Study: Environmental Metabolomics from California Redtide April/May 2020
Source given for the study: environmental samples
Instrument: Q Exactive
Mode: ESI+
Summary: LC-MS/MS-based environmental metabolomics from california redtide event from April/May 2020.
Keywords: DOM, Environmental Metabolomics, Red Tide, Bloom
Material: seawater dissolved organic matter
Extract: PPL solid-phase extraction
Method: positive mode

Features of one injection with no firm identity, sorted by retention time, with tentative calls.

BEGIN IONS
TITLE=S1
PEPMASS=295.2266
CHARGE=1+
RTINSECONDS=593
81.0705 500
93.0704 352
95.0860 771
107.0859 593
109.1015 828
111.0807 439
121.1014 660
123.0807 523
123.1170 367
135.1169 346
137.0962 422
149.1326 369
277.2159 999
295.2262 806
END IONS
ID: Likely formula C18H30O3 ([M+H]+, ion C18H31O3+).
Annotated peaks: 81.0705 C6H9+; 93.0704 C7H9+; 95.0860 C7H11+; 107.0859 C8H11+; 109.1015 C8H13+; 111.0807 C7H11O+; 123.1170 C9H15+; 135.1169 C10H15+; 137.0962 C9H13O+; 149.1326 C11H17+; 295.2262 C18H31O3+ (precursor)

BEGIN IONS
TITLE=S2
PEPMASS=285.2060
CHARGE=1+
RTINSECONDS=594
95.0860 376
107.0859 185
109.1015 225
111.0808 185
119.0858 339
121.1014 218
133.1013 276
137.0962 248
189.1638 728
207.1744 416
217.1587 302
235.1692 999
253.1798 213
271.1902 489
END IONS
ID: Likely formula C16H28O4 ([M+H]+, ion C16H29O4+).
Annotated peaks: 95.0860 C7H11+; 107.0859 C8H11+; 109.1015 C8H13+; 111.0808 C7H11O+; 119.0858 C9H11+; 137.0962 C9H13O+; 189.1638 C14H21+ (C2H8O4 lost); 207.1744 C14H23O+ (C2H6O3 lost); 217.1587 C15H21O+ (CH8O3 lost); 235.1692 C15H23O2+ (CH6O2 lost)

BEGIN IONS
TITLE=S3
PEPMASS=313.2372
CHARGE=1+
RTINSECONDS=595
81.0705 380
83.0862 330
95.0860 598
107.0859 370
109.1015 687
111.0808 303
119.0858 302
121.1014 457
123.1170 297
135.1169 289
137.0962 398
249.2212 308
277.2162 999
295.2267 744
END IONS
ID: Likely formula C18H32O4 ([M+H]+, ion C18H33O4+).
Annotated peaks: 81.0705 C6H9+; 83.0862 C6H11+; 95.0860 C7H11+; 107.0859 C8H11+; 109.1015 C8H13+; 111.0808 C7H11O+; 119.0858 C9H11+; 123.1170 C9H15+; 135.1169 C10H15+; 137.0962 C9H13O+

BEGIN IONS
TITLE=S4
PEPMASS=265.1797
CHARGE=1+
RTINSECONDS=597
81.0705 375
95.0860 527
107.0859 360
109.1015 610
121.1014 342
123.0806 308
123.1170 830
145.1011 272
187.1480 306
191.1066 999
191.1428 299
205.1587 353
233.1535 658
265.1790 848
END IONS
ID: Precursor loses CH4O to 233.1535, C2H4O2 to 205.1587. Small ions: 123.1170 C9H15+, 109.1015 C8H13+, 107.0859 C8H11+, 95.0860 C7H11+, 81.0705 C6H9+.

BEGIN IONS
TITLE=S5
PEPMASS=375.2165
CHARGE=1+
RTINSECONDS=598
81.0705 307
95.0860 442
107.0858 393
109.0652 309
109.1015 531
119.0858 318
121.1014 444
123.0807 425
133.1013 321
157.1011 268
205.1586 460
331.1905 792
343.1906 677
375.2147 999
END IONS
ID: Precursor loses CH4O to 343.1906. Small ions: 119.0858 C9H11+, 109.1015 C8H13+, 109.0652 C7H9O+, 107.0858 C8H11+, 95.0860 C7H11+, 81.0705 C6H9+.

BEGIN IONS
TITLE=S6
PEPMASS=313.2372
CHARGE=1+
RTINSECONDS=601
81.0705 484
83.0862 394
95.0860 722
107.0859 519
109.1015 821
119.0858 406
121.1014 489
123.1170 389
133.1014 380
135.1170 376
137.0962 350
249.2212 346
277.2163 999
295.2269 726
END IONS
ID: Likely formula C18H32O4 ([M+H]+, ion C18H33O4+).
Annotated peaks: 81.0705 C6H9+; 83.0862 C6H11+; 95.0860 C7H11+; 107.0859 C8H11+; 109.1015 C8H13+; 119.0858 C9H11+; 123.1170 C9H15+; 135.1170 C10H15+; 137.0962 C9H13O+

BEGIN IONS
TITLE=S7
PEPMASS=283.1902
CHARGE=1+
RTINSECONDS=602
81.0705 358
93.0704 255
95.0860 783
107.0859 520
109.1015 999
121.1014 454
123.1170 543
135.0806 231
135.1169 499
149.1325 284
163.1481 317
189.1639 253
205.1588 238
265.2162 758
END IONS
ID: Likely formula C16H26O4 ([M+H]+, ion C16H27O4+).
Annotated peaks: 81.0705 C6H9+; 93.0704 C7H9+; 95.0860 C7H11+; 107.0859 C8H11+; 109.1015 C8H13+; 123.1170 C9H15+; 135.1169 C10H15+; 149.1325 C11H17+; 163.1481 C12H19+; 189.1639 C14H21+ (C2H6O4 lost); 205.1588 C14H21O+ (C2H6O3 lost)

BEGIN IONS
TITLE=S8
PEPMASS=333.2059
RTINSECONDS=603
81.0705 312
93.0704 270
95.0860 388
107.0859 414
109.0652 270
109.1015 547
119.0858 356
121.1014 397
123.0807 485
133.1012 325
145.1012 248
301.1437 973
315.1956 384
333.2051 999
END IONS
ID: Precursor loses H2O to 315.1956. Small ions: 119.0858 C9H11+, 109.1015 C8H13+, 109.0652 C7H9O+, 107.0859 C8H11+, 95.0860 C7H11+, 93.0704 C7H9+, 81.0705 C6H9+.

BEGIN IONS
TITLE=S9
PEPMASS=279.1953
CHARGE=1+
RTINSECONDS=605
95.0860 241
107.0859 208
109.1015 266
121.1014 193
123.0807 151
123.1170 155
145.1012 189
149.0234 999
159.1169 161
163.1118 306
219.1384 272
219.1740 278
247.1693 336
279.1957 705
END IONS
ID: The ion is C17H27O3+.
Annotated peaks: 95.0860 C7H11+; 107.0859 C8H11+; 109.1015 C8H13+; 123.1170 C9H15+; 159.1169 C12H15+; 163.1118 C11H15O+; 219.1384 C14H19O2+ (C3H8O lost); 247.1693 C16H23O2+ (CH4O lost); 279.1957 C17H27O3+ (precursor)

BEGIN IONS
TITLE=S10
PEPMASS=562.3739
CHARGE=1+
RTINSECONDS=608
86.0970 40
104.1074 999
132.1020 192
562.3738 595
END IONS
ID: Tentative composition C32H52NO7+. Class: Glycerolipids.
Annotated peaks: 86.0970 C5H12N+; 104.1074 C5H14NO+; 132.1020 C6H14NO2+; 562.3738 C32H52NO7+ (precursor)

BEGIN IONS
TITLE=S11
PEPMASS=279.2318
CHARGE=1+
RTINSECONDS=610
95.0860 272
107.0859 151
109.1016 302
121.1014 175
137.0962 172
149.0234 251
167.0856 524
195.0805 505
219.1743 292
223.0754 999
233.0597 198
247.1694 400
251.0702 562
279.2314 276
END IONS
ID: The ion is C18H31O2+. This scan alone may not settle the call. Much of the strong signal is not assigned to this ion.

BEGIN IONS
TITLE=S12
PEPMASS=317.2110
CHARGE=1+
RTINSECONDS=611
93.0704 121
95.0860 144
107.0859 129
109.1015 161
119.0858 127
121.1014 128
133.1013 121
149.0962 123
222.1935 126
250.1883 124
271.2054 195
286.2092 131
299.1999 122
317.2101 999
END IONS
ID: Small ions: 149.0962 C10H13O+, 119.0858 C9H11+, 109.1015 C8H13+, 107.0859 C8H11+, 95.0860 C7H11+, 93.0704 C7H9+.

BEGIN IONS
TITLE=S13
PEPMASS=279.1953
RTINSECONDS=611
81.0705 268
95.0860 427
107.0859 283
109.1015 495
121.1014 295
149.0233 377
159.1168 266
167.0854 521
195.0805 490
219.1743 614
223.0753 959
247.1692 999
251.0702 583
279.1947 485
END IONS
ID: The ion is C17H27O3+.
Annotated peaks: 81.0705 C6H9+; 95.0860 C7H11+; 107.0859 C8H11+; 109.1015 C8H13+; 159.1168 C12H15+; 219.1743 C15H23O+ (C2H4O2 lost); 279.1947 C17H27O3+ (precursor)

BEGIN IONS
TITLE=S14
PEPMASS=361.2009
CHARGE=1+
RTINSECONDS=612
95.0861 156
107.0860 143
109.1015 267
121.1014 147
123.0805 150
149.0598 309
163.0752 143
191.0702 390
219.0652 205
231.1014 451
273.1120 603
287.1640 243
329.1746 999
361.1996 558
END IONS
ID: Small ions: 109.1015 C8H13+, 107.0860 C8H11+, 95.0861 C7H11+.

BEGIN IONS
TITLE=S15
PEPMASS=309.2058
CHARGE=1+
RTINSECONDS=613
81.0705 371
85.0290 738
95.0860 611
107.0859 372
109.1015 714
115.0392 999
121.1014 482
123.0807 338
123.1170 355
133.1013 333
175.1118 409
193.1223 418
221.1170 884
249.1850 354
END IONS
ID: Likely formula C18H28O4 ([M+H]+, ion C18H29O4+). This scan alone may not settle the call.
Annotated peaks: 81.0705 C6H9+; 85.0290 C4H5O2+; 95.0860 C7H11+; 107.0859 C8H11+; 109.1015 C8H13+; 115.0392 C5H7O3+; 123.1170 C9H15+; 175.1118 C12H15O+; 193.1223 C12H17O2+; 249.1850 C16H25O2+ (C2H4O2 lost)
